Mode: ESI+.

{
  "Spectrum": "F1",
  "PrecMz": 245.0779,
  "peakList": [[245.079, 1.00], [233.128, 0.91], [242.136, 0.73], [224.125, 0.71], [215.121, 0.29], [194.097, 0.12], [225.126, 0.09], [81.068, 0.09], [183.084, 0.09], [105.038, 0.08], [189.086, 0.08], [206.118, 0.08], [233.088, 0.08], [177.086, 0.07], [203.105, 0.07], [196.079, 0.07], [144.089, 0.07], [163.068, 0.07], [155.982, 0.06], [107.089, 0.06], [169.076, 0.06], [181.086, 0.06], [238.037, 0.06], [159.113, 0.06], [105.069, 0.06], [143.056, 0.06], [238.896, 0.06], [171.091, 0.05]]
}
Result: Tentative composition C12H14NaO4+. This scan alone may not settle the call. Much of the strong signal is not assigned to this ion. Observed at 4.5 min.

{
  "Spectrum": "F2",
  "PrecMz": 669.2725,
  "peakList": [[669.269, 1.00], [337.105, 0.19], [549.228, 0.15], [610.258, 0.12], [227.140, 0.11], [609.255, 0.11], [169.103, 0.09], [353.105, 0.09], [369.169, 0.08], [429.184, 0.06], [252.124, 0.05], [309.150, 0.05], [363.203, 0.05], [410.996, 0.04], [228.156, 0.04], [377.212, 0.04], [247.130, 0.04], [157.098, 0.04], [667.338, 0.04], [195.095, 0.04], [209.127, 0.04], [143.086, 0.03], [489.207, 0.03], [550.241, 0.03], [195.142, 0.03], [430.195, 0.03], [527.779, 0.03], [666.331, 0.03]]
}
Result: Tentative composition C30H46NaO15+. This scan alone may not settle the call. Observed at 4.6 min.
Peak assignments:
143.086 = C11H11+
227.140 = C14H20NaO+
247.130 = C13H20NaO3+
353.105 = C11H22NaO11+
369.169 = C20H26NaO5+
430.195 = C22H31NaO7+•
489.207 = C24H34NaO9+ (loss of C6H12O6)
549.228 = C26H38NaO11+ (loss of C4H8O4)
550.241 = C28H38O11+•
609.255 = C30H41O13+ (loss of H5NaO2)
610.258 = C28H43NaO13+•
669.269 = precursor

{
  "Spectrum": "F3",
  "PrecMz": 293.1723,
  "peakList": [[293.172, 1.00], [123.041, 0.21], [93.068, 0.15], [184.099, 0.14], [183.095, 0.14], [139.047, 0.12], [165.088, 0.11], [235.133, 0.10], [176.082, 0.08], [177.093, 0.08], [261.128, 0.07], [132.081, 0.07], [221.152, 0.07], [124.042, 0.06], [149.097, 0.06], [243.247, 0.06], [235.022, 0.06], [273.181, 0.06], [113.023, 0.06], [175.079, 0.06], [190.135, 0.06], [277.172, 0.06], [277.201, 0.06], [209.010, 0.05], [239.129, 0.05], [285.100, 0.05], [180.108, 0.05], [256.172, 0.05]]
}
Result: Tentative composition C15H26NaO4+. This scan alone may not settle the call. Observed at 4.6 min.

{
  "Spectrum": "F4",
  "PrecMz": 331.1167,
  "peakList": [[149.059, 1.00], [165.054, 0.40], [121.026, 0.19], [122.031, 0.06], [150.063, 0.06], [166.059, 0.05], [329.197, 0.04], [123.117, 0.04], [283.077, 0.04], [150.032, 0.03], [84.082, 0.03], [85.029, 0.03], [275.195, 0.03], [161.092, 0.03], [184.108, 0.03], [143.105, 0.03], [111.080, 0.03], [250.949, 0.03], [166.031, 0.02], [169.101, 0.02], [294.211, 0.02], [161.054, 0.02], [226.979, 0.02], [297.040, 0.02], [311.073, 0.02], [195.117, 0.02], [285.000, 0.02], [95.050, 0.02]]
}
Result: Ion C18H19O6+, likely [M+H]+ of C18H18O6; structure open. Observed at 4.5 min.

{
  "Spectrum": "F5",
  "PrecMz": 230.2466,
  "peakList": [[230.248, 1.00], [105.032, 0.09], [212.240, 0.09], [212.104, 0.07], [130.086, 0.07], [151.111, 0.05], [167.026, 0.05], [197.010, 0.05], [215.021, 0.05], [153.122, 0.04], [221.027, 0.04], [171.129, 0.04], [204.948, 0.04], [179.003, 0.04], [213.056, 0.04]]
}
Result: Tentative composition C14H32NO+. This scan alone may not settle the call. Observed at 4.6 min.

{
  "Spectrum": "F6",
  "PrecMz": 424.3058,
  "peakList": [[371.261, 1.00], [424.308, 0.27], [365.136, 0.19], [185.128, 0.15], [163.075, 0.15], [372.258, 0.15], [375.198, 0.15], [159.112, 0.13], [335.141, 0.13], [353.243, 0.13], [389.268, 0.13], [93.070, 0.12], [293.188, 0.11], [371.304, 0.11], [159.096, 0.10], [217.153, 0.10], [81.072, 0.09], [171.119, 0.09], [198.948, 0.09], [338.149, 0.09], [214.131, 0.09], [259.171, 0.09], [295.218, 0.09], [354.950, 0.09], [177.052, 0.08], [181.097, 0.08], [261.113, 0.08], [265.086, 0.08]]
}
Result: Tentative composition C24H42NO5+. Observed at 4.5 min.

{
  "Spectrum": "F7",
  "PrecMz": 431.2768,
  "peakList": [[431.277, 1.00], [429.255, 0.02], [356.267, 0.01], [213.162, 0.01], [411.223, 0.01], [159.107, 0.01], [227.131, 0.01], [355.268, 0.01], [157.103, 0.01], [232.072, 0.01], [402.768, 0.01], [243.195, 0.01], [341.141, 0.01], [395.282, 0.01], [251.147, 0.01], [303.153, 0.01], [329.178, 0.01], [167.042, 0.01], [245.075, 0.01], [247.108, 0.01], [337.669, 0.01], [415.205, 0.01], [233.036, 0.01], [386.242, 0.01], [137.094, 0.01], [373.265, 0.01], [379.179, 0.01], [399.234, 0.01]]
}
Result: Tentative composition C24H40NaO5+. Observed at 4.5 min.

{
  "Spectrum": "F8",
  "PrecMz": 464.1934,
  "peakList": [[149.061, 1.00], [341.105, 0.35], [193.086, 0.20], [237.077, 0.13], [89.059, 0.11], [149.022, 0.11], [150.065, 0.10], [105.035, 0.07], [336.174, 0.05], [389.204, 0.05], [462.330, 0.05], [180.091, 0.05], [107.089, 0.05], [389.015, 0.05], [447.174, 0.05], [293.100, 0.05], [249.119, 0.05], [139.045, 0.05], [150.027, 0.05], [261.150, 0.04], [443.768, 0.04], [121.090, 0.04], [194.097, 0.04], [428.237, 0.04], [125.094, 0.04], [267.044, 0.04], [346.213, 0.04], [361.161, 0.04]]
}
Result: Tentative composition C23H30NO9+. This scan alone may not settle the call. Observed at 4.4 min.

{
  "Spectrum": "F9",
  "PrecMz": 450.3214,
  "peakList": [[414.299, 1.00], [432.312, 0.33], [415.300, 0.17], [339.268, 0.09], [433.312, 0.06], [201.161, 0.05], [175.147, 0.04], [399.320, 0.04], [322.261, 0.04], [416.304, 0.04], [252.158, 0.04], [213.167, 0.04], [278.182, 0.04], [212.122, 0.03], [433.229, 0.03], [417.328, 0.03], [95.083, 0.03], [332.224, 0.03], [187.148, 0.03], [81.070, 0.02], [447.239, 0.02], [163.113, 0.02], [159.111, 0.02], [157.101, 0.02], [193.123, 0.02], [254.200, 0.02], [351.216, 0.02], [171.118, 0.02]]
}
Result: Likely glycodeoxycholic acid, CC(CCC(=O)NCC(=O)O)C1CCC2C3CCC4CC(O)CCC4(C)C3CC(O)C12C or a close isomer (C26H43NO5, [M+H]+). Class: Steroids and steroid derivatives. This scan alone may not settle the call. Observed at 4.6 min.
Structure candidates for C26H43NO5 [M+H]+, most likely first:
glycodeoxycholic acid, CC(CCC(=O)NCC(=O)O)C1CCC2C3CCC4CC(O)CCC4(C)C3CC(O)C12C 0.32
Glycohyodeoxycholic acid, CC(CCC(=O)NCC(=O)O)C1CCC2C3CC(O)C4CC(O)CCC4(C)C3CCC12C 0.04
none of these 0.64
Peak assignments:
252.158 = C14H22NO3+ (loss of C12H22O2)
339.268 = C24H35O+ (loss of C2H9NO4)
414.299 = C26H40NO3+ (loss of 2 H2O)
432.312 = C26H42NO4+ (loss of H2O)

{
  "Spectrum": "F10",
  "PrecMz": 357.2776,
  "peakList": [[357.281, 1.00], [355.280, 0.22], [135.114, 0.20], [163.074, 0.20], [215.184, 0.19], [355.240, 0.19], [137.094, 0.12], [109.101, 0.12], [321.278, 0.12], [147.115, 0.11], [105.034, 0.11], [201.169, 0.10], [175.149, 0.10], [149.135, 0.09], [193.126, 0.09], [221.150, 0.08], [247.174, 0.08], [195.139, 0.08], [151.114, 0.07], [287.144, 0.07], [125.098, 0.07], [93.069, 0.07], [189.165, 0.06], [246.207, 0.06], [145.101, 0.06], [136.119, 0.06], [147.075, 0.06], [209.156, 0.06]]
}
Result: Ion formula C24H37O2+; adduct and structure open. This scan alone may not settle the call. Observed at 4.6 min.

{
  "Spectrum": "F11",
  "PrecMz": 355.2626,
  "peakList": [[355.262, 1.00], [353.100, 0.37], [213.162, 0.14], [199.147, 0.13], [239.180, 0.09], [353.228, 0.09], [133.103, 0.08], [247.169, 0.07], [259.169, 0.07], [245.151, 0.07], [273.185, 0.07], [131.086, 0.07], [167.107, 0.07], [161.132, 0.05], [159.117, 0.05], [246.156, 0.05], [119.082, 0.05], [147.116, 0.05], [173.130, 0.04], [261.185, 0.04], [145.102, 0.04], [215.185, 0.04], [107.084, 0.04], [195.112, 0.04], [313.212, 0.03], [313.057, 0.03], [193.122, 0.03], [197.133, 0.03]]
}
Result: Ion formula C24H35O2+; adduct and structure open. This scan alone may not settle the call. Observed at 4.5 min.

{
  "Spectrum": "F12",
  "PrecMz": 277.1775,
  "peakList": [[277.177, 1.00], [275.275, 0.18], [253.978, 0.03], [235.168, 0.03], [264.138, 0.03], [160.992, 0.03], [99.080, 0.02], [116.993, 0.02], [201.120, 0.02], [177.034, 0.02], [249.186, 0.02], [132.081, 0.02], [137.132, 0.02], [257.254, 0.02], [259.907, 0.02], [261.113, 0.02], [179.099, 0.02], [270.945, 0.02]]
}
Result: Tentative composition C15H26NaO3+. This scan alone may not settle the call. Observed at 4.6 min.

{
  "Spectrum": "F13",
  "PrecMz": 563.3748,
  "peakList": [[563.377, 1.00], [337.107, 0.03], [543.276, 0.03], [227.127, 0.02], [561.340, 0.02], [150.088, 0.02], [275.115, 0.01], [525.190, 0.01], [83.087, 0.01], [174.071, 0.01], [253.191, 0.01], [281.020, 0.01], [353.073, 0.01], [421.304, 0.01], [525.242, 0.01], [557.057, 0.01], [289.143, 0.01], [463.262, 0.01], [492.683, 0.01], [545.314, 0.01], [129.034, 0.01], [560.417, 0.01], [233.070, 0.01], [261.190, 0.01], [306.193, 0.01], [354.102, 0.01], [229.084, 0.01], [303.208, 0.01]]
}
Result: Tentative composition C27H56NaO10+. Another ion of the same compound would help confirm this. Observed at 4.6 min.

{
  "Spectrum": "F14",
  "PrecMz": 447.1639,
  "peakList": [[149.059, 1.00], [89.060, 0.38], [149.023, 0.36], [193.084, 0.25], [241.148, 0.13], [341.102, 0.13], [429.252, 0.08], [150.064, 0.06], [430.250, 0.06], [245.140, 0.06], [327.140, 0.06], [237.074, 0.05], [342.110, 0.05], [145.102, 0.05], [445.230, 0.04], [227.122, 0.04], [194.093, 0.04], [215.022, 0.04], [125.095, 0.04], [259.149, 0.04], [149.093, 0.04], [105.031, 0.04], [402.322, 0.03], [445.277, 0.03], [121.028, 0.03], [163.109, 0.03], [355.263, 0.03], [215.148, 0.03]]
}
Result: Tentative composition C23H27O9+. This scan alone may not settle the call. Observed at 4.4 min.
Structure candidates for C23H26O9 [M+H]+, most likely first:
O=C(OCCOCCOCCOCCOC(=O)c1ccccc1C(=O)O)c1ccccc1 (in silico) 0.09
O=C(OCCOCCOC(=O)c1ccccc1C(=O)OCCOCCO)c1ccccc1 (in silico) 0.05
none of these 0.86
Peak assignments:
89.060 = C4H9O2+
125.095 = C8H13O+
145.102 = C11H13+
149.023 = C8H5O3+
149.059 = C9H9O2+
341.102 = C19H17O6+ (loss of C4H10O3)

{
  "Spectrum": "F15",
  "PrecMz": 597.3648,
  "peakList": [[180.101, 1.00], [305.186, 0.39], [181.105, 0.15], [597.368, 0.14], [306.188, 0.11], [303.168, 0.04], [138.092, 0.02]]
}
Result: [M+H]+ of C33H48N4O6, probably Stercobilinogen, CCC1C(=O)NC(Cc2[nH]c(Cc3[nH]c(CC4NC(=O)C(C)C4CC)c(C)c3CCC(=O)O)c(CCC(=O)O)c2C)C1C. Class: Tetrapyrroles and derivatives. Observed at 4.7 min.
Structure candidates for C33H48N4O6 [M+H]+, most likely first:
Stercobilinogen, CCC1C(=O)NC(Cc2[nH]c(Cc3[nH]c(CC4NC(=O)C(C)C4CC)c(C)c3CCC(=O)O)c(CCC(=O)O)c2C)C1C 0.72
none of these 0.28
Peak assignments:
180.101 = C10H14NO2+
305.186 = C17H25N2O3+
597.368 = precursor

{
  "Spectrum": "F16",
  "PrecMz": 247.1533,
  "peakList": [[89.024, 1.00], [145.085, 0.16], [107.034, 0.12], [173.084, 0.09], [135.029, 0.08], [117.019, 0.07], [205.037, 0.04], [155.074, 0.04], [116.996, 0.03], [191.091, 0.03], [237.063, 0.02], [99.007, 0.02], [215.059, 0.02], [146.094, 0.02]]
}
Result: [M+H]+ of C12H22O5, probably dibutyl (s)-malate, CCCCOC(=O)CC(O)C(=O)OCCCC. Observed at 4.7 min.
Structure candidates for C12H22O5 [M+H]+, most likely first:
dibutyl (s)-malate, CCCCOC(=O)CC(O)C(=O)OCCCC 0.74
none of these 0.26
Peak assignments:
89.024 = C3H5O3+ (loss of C9H18O2)
107.034 = C3H7O4+ (loss of C9H16O)
117.019 = C4H5O4+ (loss of C8H18O)
135.029 = C4H7O5+ (loss of C8H16)
145.085 = C7H13O3+ (loss of C5H10O2)

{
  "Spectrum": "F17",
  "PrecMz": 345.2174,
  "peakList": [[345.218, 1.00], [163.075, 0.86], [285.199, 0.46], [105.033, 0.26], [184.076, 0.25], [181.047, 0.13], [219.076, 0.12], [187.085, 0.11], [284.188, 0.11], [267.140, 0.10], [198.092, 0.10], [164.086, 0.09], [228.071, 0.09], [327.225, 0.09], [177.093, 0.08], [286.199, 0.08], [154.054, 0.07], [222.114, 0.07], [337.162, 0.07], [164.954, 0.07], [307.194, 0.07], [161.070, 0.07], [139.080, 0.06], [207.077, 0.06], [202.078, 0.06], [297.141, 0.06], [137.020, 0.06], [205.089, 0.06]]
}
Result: Tentative composition C20H29N2O3+. Observed at 4.6 min.
Peak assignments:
105.033 = C7H5O+
161.070 = C9H9N2O+ (loss of C11H20O2)
163.075 = C10H11O2+ (loss of C10H18N2O)
184.076 = C12H10NO+ (loss of C8H19NO2)
198.092 = C13H12NO+ (loss of C7H17NO2)
207.077 = C10H11N2O3+ (loss of C10H18)
219.076 = C11H11N2O3+ (loss of C9H18)
284.188 = C18H24N2O+•
345.218 = precursor

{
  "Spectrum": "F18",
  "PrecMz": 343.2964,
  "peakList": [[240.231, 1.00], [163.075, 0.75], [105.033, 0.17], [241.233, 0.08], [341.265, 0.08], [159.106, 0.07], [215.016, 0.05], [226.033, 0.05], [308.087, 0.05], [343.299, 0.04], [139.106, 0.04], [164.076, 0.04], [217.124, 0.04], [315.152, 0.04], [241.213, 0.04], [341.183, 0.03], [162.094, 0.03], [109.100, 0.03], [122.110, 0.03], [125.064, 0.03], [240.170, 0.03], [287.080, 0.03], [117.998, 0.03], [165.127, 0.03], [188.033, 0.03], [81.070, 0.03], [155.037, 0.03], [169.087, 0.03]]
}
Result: Tentative composition C19H39N2O3+. This scan alone may not settle the call. Observed at 4.5 min.
Peak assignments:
105.033 = C7H5O+
163.075 = C10H11O2+ (loss of C9H28N2O)
240.231 = C15H30NO+ (loss of C4H9NO2)
343.299 = precursor

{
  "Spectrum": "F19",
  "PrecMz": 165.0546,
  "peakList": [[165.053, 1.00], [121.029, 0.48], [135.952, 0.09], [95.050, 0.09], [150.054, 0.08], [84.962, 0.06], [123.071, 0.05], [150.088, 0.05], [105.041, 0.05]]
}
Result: Tentative formulas, best first: C9H9O3+ (40% of fragment height). Under C9H9O3+: main product ions: 121.029 C7H5O2+, 95.050 C6H7O+. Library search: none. Observed at 4.4 min.

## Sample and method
Organism or sample type: Homo sapiens
Mass spectrometer: maXis
Run details: material: feces
Dataset: Danone fermentation study
